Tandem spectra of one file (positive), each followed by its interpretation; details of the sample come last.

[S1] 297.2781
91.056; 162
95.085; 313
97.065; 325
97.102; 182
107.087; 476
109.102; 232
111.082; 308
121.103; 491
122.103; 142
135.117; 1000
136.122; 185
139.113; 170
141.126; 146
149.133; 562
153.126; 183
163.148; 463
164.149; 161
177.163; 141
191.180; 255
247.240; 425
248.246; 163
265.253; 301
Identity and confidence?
Losses from the precursor: CH4O to 265.253. The ion is C19H37O2+. This scan alone may not settle the call. Retention time: 717 s.

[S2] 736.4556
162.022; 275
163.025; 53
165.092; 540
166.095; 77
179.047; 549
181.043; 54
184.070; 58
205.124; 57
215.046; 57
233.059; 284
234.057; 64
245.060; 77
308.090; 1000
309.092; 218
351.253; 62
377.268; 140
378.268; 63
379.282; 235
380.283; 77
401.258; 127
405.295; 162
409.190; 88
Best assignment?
C39H66N3O8S+; most likely C39H65N3O8S as [M+H]+. No structure assigned. (p = 0.86). Retention time: 708 s.

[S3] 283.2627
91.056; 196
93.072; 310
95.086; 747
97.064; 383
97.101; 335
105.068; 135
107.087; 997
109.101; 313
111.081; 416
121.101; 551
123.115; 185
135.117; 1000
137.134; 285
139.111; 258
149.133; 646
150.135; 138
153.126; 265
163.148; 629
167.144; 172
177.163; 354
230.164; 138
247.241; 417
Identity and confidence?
Losses from the precursor: 2 H2O to 247.241. C18H35O2+; most likely C18H34O2 as [M+H]+. No structure assigned. (p = 0.84). Retention time: 754 s.

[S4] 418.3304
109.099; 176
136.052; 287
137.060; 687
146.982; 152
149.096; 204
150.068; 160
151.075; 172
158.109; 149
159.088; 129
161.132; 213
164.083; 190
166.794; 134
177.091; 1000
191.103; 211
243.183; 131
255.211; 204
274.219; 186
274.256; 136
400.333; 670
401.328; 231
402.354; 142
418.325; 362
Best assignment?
Tentatively the lipid FA 18:1 amide of leucine (C24H45NO3, [M+Na]+). Another ion of the same compound would help confirm this. (p = 0.61). Retention time: 751 s.

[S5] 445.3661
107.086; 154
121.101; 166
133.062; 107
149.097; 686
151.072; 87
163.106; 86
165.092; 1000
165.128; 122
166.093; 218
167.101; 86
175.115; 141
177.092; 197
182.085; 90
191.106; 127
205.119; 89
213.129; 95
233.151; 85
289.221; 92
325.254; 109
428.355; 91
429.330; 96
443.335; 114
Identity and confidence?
Ion formula probably C29H49O3+. Class: Prenol lipids. (p = 0.64). Retention time: 731 s.

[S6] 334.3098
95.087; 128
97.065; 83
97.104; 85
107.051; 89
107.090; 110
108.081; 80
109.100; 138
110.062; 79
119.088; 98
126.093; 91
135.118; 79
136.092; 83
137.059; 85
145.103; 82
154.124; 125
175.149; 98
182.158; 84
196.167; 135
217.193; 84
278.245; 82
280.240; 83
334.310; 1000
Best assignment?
Ion formula probably C22H40NO+. This scan alone may not settle the call. Retention time: 758 s.

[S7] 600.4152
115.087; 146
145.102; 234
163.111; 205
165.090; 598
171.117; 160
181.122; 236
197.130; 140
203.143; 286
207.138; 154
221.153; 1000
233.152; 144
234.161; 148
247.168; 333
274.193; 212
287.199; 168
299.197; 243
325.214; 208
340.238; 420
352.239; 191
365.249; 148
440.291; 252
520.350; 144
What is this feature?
By mass alone: 171.117 C13H15+, 145.102 C11H13+, 115.087 C5H11N2O+. Retention time: 763 s.

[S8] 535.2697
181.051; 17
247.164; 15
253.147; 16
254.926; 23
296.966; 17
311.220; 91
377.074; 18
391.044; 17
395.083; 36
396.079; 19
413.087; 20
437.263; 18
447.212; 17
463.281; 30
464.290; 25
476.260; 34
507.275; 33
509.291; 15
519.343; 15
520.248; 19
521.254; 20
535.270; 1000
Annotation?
Losses from the precursor: CO to 507.275. Retention time: 743 s.

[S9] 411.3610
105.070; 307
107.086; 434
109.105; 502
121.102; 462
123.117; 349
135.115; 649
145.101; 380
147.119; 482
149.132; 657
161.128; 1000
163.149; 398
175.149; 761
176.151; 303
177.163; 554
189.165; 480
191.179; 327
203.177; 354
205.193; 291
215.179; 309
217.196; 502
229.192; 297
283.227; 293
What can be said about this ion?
The ion is C29H47O+. (p = 1.00). Retention time: 732 s.

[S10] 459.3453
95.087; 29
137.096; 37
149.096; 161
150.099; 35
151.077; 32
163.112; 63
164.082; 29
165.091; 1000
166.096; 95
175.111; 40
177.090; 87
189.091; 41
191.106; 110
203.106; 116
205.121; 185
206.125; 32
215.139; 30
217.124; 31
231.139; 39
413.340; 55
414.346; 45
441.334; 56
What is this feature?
C29H47O4+; most likely C29H46O4 as [M+H]+. No structure assigned. Class: Prenol lipids. (p = 0.87). Retention time: 763 s.
Structure candidates for C29H46O4 [M+H]+, most likely first: CC(=CCCC(C)CCCC(C)CCCC1(C)CCc2c(C)c(O)c(C)c(C)c2O1)C(=O)O (in silico), p=0.13; Cc1c(C)c2c(c(C=O)c1O)CCC(C)(C(=O)CCC(C)CCCC(C)CCCC(C)C)O2, p=0.10; not listed, p=0.77

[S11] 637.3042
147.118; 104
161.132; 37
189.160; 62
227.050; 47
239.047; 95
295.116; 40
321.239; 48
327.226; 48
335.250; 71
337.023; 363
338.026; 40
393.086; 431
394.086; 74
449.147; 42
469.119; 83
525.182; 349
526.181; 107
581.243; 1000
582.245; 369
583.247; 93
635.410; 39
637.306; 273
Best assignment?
Losses from the precursor: C4H8 to 581.243. Ion formula probably C33H51O8P2+. (p = 0.58). Retention time: 735 s.

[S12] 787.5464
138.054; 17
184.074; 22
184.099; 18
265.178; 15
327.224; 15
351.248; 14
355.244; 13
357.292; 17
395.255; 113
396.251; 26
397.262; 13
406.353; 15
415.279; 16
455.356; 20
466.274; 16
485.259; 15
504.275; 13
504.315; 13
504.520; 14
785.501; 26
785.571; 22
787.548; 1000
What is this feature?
Ion formula probably C48H76NaO7+. Another ion of the same compound would help confirm this. Retention time: 766 s.

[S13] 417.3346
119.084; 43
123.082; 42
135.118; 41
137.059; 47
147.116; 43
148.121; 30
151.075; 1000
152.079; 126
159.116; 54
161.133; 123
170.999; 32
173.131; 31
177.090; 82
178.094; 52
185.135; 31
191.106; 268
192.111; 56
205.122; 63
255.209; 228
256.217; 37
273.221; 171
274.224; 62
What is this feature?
The ion is C27H45O3+. This scan alone may not settle the call. (p = 0.91). Retention time: 764 s.
Structure candidates for C27H44O3 [M+H]+, most likely first: Tigogenin, CC1CCC2(OC1)OC1CC3C4CCC5CC(O)CCC5(C)C4CCC3(C)C1C2C, p=0.18; CC1CCC2(OC1)OC1CC3C4CCC5CCC(O)CC5(C)C4CCC3(C)C1C2C, p=0.09; CC1=C(CCC(C)CO)OC2CC3C4CCC5CC(O)CCC5(C)C4CCC3(C)C12, p=0.08; CC1CCC2(OC1)OC1CC3C4CCC5CCCCC5(C)C4CC(O)C3(C)C1C2C, p=0.04; not listed, p=0.61

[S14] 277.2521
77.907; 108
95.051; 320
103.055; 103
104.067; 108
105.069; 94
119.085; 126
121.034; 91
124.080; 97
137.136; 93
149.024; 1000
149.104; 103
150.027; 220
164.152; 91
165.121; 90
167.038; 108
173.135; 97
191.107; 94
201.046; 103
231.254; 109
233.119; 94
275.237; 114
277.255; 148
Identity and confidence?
Ion formula probably C19H33O+. This scan alone may not settle the call. Much of the strong signal is not assigned to this ion. Retention time: 726 s.

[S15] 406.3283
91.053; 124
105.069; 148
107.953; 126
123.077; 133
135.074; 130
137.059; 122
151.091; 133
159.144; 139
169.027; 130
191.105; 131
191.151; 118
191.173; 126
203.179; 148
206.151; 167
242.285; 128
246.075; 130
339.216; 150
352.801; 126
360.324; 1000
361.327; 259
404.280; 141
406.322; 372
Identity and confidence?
Losses from the precursor: CH2O2 to 360.324. Formula candidates: C20H44N3O5+ (44% of fragment height). Retention time: 757 s.

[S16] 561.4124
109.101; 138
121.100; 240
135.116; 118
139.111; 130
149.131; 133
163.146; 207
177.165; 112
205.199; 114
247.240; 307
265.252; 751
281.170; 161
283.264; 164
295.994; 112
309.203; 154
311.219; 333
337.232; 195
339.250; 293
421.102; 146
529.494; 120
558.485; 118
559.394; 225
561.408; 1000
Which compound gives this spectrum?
By mass alone: 135.116 C10H15+, 109.101 C8H13+. Retention time: 759 s.

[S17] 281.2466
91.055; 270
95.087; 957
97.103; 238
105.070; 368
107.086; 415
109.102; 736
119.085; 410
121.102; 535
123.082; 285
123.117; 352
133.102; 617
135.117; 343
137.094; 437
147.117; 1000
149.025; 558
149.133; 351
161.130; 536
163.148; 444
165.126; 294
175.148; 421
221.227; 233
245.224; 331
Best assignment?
The ion is C18H33O2+. This scan alone may not settle the call. Retention time: 724 s.

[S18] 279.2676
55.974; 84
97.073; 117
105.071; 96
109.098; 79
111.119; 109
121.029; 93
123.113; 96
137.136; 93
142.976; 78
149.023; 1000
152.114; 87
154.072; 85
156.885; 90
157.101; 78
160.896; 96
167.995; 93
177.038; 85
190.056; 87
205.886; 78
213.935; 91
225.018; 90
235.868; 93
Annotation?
Unassigned. Retention time: 751 s.

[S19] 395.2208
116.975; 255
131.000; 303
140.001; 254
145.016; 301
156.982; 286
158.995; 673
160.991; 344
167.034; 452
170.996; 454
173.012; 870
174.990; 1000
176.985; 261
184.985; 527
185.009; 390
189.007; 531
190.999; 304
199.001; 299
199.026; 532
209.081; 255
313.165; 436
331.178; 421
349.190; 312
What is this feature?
Reads as metal adduct ion. This scan alone may not settle the call. (p = 0.62). Retention time: 750 s.

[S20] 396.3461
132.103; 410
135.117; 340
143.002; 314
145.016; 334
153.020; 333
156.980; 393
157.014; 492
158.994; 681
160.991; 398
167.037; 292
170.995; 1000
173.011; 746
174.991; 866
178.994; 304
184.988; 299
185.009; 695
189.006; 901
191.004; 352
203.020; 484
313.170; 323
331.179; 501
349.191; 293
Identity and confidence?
Ion formula probably C24H46NO3+. Much of the strong signal is not assigned to this ion. Retention time: 751 s.

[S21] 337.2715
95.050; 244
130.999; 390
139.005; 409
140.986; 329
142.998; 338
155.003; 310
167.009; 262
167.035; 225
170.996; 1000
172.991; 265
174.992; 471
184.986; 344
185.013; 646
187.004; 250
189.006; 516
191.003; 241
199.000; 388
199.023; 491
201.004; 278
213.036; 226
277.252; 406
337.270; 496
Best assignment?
Ion formula probably C19H38NaO3+. Another ion of the same compound would help confirm this. Much of the strong signal is not assigned to this ion. Retention time: 720 s.

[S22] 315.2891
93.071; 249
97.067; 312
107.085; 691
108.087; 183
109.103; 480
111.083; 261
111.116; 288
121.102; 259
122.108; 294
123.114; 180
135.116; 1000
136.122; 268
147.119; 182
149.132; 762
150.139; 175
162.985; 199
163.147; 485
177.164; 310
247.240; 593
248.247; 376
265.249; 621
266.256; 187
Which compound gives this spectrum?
Ion formula probably C19H39O3+. Another ion of the same compound would help confirm this. Much of the strong signal is not assigned to this ion. Retention time: 721 s.

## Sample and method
Sample origin: Homo sapiens
MS platform: maXis
Study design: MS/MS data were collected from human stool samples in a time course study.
Method: maXis instrument, MS/MS
Material: stool
Study: Human Stool Study from Human Stool
MassIVE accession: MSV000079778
